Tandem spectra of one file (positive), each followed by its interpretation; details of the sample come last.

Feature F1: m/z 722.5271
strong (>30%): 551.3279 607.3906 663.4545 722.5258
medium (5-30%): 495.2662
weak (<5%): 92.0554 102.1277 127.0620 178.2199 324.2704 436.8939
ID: Precursor loses C3H9N to 663.4545. No formula scored well. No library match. The spectrum may be mixed. Retention time: 12.0 min. Energy setting: 21.

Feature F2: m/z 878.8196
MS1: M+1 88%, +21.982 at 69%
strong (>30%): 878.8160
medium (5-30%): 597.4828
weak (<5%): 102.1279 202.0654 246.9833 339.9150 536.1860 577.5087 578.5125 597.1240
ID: Best ion formula, uncertain: C55H108NO6+. A better scan would help confirm this. Retention time: 12.0 min. Energy setting: 21.

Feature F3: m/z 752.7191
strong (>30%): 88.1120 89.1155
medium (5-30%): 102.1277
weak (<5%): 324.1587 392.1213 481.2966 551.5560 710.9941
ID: Best ion formula, uncertain: C51H92NO2+. What was isolated is the M+2 isotope of that ion. Estimated probability 0.57. The spectrum may be mixed. Retention time: 12.0 min. Energy setting: 21.

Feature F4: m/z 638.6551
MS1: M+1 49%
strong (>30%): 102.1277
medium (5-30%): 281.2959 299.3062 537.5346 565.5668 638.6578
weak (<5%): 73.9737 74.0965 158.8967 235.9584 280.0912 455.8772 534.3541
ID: Tentative formulas, best first: C40H84N3O2+, score 0.34. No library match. Retention time: 12.0 min. Energy setting: 21.

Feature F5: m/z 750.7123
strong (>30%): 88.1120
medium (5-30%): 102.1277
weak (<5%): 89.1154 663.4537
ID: Best ion formula, uncertain: C51H92NO2+. Estimated probability 0.76. The spectrum may be mixed. Retention time: 11.9 min. Energy setting: 21.

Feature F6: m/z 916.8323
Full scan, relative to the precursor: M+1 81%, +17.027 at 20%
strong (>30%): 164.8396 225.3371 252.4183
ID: Best ion formula, uncertain: C58H110NO6+. A better scan would help confirm this. Some main peaks are unassigned, so the spectrum may be mixed. Retention time: 12.0 min. Energy setting: 21.

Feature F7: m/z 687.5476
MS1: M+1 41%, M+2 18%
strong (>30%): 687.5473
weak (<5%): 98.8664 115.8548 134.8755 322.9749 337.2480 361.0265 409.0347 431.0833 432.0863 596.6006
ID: Best ion formula, uncertain: C45H76KO2+. Another ion of the same compound would help confirm this. Retention time: 12.0 min. Energy setting: 21.

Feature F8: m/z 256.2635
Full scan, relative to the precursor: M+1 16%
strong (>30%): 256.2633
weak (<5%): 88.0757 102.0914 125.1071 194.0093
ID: Composition C16H34NO+; not identified further. May be an in-source fragment. Retention time: 12.0 min. Energy setting: 21.

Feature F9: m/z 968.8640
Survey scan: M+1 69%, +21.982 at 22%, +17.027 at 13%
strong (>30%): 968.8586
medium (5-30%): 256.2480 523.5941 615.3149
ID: Best ion formula, uncertain: C62H114NO6+. A better scan would help confirm this. Retention time: 12.0 min. Energy setting: 21.

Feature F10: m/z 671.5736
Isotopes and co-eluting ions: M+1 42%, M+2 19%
strong (>30%): 671.5731 [precursor]
medium (5-30%): 303.2296 [C18H32NaO2+]
weak (<5%): 369.3513 [C27H45+]
ID: A weak lead: CE 18:2, C45H76O2, [M+Na]+. Estimated probability 0.66. Retention time: 11.9 min. Energy setting: 21.

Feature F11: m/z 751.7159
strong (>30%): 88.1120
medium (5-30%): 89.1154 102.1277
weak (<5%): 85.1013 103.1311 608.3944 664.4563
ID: Best ion formula, uncertain: C51H92NO2+. What was isolated is the M+1 isotope of that ion. Estimated probability 0.74. The spectrum may be mixed. Retention time: 12.0 min. Energy setting: 21.

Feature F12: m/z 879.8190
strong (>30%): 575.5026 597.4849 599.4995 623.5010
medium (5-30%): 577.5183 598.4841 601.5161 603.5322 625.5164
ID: Best ion formula, uncertain: C55H108NO6+. What was isolated is the M+1 isotope of that ion. The spectrum may be mixed. Retention time: 12.0 min. Energy setting: 21.

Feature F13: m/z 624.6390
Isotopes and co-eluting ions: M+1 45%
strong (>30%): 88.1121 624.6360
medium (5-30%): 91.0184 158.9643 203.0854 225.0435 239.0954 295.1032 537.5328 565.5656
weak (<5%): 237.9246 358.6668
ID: Precursor loses C3H9N to 565.5656. Tentative formulas, best first: C39H82N3O2+, score 0.13. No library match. Retention time: 12.0 min. Energy setting: 21.

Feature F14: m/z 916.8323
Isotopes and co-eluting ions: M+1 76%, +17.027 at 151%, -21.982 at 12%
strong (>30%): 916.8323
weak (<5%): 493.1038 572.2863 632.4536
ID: Best ion formula, uncertain: C58H110NO6+. A better scan would help confirm this. Retention time: 11.9 min. Energy setting: 21.

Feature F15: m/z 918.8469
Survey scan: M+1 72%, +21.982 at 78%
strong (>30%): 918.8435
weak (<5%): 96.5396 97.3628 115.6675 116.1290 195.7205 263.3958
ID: Composition C58H112NO6+; not identified further. A better scan would help confirm this. Retention time: 12.0 min. Energy setting: 21.

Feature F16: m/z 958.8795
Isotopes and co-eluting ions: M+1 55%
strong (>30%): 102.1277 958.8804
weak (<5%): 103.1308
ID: Best ion formula, uncertain: C61H116NO6+. Estimated probability 0.67. Retention time: 11.9 min. Energy setting: 21.

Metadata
Organism or sample type: Homo sapiens; human cytomegalovirus
MS platform: Thermo Orbitrap Exploris 240
Study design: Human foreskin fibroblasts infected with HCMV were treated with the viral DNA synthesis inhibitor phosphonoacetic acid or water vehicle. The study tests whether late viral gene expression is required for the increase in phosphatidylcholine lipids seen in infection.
This injection: strain: primary human foreskin fibroblasts (HFF); treatment: HCMV infection with vehicle (water); method: positive mode, reversed phase C18; material: cultured primary fibroblast cells; time: 72 hours post infection
Project: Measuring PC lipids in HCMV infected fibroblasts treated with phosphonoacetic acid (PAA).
